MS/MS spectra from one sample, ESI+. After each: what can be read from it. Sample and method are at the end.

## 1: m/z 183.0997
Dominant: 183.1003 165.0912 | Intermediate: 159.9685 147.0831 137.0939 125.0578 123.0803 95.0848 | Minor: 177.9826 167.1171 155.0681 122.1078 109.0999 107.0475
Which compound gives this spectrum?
Best ion formula, uncertain: C6H11N6O+. Observed at 1.6 min.

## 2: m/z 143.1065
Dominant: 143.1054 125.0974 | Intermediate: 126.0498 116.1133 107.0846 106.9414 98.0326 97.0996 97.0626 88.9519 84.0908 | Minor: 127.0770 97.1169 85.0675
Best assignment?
The ion is C8H15O2+. This scan alone may not settle the call. Observed at 1.6 min.

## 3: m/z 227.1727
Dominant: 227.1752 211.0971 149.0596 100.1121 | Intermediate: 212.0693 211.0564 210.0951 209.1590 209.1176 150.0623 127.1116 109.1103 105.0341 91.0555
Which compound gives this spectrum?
Fragments with one fitting formula: 100.1121 C6H14N+. Observed at 1.6 min.

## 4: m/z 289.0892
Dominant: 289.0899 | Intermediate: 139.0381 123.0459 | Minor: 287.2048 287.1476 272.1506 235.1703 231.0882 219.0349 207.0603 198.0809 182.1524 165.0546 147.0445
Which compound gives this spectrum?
Unassigned. Observed at 1.7 min.

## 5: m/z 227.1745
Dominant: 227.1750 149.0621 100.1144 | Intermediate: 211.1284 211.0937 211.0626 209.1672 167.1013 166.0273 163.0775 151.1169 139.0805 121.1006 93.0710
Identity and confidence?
Best ion formula, uncertain: C12H23N2O2+. Observed at 1.7 min.

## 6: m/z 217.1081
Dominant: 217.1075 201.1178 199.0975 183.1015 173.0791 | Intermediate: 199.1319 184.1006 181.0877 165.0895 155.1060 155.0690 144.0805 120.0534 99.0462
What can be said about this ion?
Best ion formula, uncertain: C10H17O5+. Another ion of the same compound would help confirm this. Observed at 1.7 min.

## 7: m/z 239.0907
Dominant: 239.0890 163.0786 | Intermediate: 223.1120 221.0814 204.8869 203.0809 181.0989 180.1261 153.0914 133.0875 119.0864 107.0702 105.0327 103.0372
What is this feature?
Losses from the precursor: H2O to 221.0814, C3H2O3 to 153.0914. Fragments with one fitting formula: 119.0864 C9H11+, 107.0702 C4H11O3+. Observed at 1.7 min.

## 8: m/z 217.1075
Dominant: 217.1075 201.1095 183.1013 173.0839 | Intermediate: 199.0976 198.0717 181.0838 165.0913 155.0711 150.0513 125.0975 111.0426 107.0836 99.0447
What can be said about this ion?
Best ion formula, uncertain: C10H17O5+. Another ion of the same compound would help confirm this. Observed at 1.7 min.

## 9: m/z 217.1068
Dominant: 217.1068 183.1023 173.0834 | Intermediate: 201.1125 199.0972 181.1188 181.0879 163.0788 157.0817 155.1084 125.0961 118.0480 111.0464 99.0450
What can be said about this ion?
Best ion formula, uncertain: C10H17O5+. Another ion of the same compound would help confirm this. Observed at 1.8 min.

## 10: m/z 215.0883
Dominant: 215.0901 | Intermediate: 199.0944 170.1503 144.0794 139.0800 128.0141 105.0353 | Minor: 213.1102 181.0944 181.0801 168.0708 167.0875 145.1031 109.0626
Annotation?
Best ion formula, uncertain: C8H16NaO5+. Another ion of the same compound would help confirm this. Observed at 1.9 min.

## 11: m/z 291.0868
Dominant: 291.0862 [C15H15O6+ (precursor)] 289.0896 165.0556 [C9H9O3+] 139.0391 [C7H7O3+] 123.0443 [C7H7O2+] | Intermediate: 289.1740 289.1259 275.1441 255.0737 207.0648 [C11H11O4+ (C4H4O2 lost)] 179.0696 [C10H11O3+] 147.0451 [C9H7O2+] 140.0471 83.0494 [C5H7O+]
Identity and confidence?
Ion C15H15O6+, likely [M+H]+ of C15H14O6; structure open. Likely class: Flavonoids. Observed at 1.9 min.
Candidates for C15H14O6 [M+H]+, with the chance of each: epicatechin, Oc1cc(O)c2c(c1)OC(c1ccc(O)c(O)c1)C(O)C2 (0.26); 2-(2,3-dihydroxyphenyl)-3,4-dihydro-2H-chromene-3,5,7-triol, Oc1cc(O)c2c(c1)OC(c1cccc(O)c1O)C(O)C2 (0.10); none of these (0.64)

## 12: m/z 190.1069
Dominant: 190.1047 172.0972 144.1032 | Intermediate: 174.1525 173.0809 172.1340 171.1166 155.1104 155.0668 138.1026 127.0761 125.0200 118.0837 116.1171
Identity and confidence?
Losses from the precursor: NH3 to 173.0809, H2O to 172.0972. Fragments with one fitting formula: 127.0761 C7H11O2+. Observed at 2.0 min.

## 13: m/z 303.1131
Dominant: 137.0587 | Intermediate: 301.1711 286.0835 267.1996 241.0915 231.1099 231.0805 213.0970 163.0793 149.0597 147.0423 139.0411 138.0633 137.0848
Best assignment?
Tentative formulas, best first: C11H19N4O4S+ (score 0.19, explains 75%). Observed at 2.1 min.

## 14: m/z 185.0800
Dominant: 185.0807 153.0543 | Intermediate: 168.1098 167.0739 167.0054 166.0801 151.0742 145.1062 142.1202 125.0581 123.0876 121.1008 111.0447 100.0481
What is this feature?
Best ion formula, uncertain: C9H13O4+. Observed at 2.1 min.

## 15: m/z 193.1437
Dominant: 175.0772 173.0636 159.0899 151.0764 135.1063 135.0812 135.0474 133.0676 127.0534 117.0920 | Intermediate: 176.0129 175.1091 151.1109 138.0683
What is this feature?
The ion is C9H21O4+. This scan alone may not settle the call. Much of the strong signal is not assigned to this ion. Observed at 2.2 min.

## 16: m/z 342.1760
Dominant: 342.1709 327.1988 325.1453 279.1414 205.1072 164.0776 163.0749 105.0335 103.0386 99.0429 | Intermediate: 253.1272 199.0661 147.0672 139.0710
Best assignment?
Best ion formula, uncertain: C13H28NO9+. This scan alone may not settle the call. Observed at 2.2 min.

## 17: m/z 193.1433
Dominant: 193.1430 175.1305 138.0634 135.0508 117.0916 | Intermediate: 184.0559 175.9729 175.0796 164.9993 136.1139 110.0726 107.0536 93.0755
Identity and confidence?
Best ion formula, uncertain: C9H21O4+. Observed at 2.2 min.

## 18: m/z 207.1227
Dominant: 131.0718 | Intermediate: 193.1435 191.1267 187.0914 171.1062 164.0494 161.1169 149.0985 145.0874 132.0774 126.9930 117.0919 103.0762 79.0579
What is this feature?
Best ion formula, uncertain: C9H19O5+. This scan alone may not settle the call. Much of the strong signal is not assigned to this ion. Observed at 2.2 min.

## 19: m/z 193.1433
Dominant: 193.1439 [C9H21O4+ (precursor)] 117.0914 [C6H13O2+ (C3H8O2 lost)] | Intermediate: 185.0768 177.0925 176.0680 175.1334 [C9H19O3+ (H2O lost)] 175.0576 151.0704 146.0603 146.0229 135.1136 135.0428 133.0671 118.0953
Identity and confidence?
Best ion formula, uncertain: C9H21O4+. Observed at 2.3 min.

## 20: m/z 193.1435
Dominant: 193.1444 [C9H21O4+ (precursor)] 118.0926 117.0899 [C6H13O2+ (C3H8O2 lost)] | Intermediate: 177.0731 170.0479 157.1224 [C9H17O2+ (2 H2O lost)] 155.0907 150.0909 135.1024 [C6H15O3+ (C3H6O lost)] 129.0624 113.0989 105.0649 101.0592 [C5H9O2+ (C4H12O2 lost)] 97.0646 [C6H9O+ (C3H12O3 lost)]
Annotation?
Ion C9H21O4+, likely [M+H]+ of C9H20O4; structure open. Observed at 2.3 min.
Candidates for C9H20O4 [M+H]+, with the chance of each: CC(CO)OCCCOCCCO (in silico) (0.08); 3-[3-(3-hydroxypropoxy)propoxy]propan-1-ol, OCCCOCCCOCCCO (0.04); none of these (0.88)

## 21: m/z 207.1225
Dominant: 131.0700 [C6H11O3+ (C3H8O2 lost)] 103.0756 [C5H11O2+] | Intermediate: 207.1185 194.0594 191.1265 189.1241 179.0688 171.1033 161.1175 [C8H17O3+ (CH2O2 lost)] 132.0755 129.0704 123.0801 [C8H11O+ (CH8O4 lost)] 117.0880 | Minor: 121.0993
Which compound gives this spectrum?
Ion C9H19O5+, likely [M+H]+ of C9H18O5; structure open. This scan alone may not settle the call. Observed at 2.3 min.

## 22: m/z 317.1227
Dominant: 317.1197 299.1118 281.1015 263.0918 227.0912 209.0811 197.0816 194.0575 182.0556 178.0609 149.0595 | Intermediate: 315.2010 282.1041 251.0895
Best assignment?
Losses from the precursor: H2O to 299.1118, 2 H2O to 281.1015, 3 H2O to 263.0918. Observed at 2.3 min.

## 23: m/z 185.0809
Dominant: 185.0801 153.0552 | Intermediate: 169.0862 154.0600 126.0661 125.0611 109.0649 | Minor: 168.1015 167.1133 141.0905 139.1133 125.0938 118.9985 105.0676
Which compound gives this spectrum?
Ion C9H13O4+, likely [M+H]+ of C9H12O4; structure open. Observed at 2.4 min.

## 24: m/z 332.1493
Dominant: 149.0597 [C9H9O2+] | Intermediate: 150.0625 | Minor: 315.0818 155.0687 137.0951 [C9H13O+]
Identity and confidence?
Best ion formula, uncertain: C18H22NO5+. Observed at 2.4 min.

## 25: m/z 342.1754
Dominant: 342.1747 [C13H28NO9+ (precursor)] 325.1482 [C13H25O9+ (NH3 lost)] 279.1435 [C12H23O7+ (CH5NO2 lost)] 163.0753 [C10H11O2+] 103.0402 99.0448 [C5H7O2+] | Intermediate: 327.1970 326.1501 297.1504 280.1434 253.1281 [C10H21O7+ (C3H7NO2 lost)] 205.1046 162.0843 117.0538 [C5H9O3+]
What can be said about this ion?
Ion C13H28NO9+, likely [M+NH4]+ of C13H24O9; structure open. Observed at 2.4 min.

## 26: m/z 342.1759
Dominant: 325.1507 [C13H25O9+ (NH3 lost)] 279.1428 [C12H23O7+ (CH5NO2 lost)] 253.1228 235.1154 163.0755 [C10H11O2+] 133.0867 [C6H13O3+] 103.0392 [C4H7O3+] | Intermediate: 327.1989 209.1019 [C8H17O6+] 205.1041 181.0491 [C9H9O4+] 164.0814 135.0789 123.0462
Annotation?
Best ion formula, uncertain: C13H28NO9+. This scan alone may not settle the call. Observed at 2.4 min.

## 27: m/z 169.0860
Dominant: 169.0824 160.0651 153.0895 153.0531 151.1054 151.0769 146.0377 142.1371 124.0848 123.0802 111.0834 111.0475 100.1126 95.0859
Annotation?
Losses from the precursor: CH2O2 to 123.0802, C2H2O3 to 95.0859. Fragments with one fitting formula: 95.0859 C7H11+. Observed at 2.5 min.

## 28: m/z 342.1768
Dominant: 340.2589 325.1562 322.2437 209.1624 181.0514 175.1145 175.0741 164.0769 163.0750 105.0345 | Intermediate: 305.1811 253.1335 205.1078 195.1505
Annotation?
Best ion formula, uncertain: C13H28NO9+. This scan alone may not settle the call. Observed at 2.5 min.

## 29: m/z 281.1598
Dominant: 147.0648 [C6H11O4+] 119.0703 [C5H11O3+] 103.0388 [C4H7O3+] | Intermediate: 265.1294 [C11H21O7+ (CH4 lost)] 265.1100 247.1727 247.1204 223.1218 222.0895 173.0357 165.0876 123.0836 117.0894 107.0695 [C4H11O3+]
Identity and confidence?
Best ion formula, uncertain: C12H25O7+. Observed at 2.5 min.

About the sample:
Species named by the depositors: Homo sapiens
Instrument: maXis
Preparation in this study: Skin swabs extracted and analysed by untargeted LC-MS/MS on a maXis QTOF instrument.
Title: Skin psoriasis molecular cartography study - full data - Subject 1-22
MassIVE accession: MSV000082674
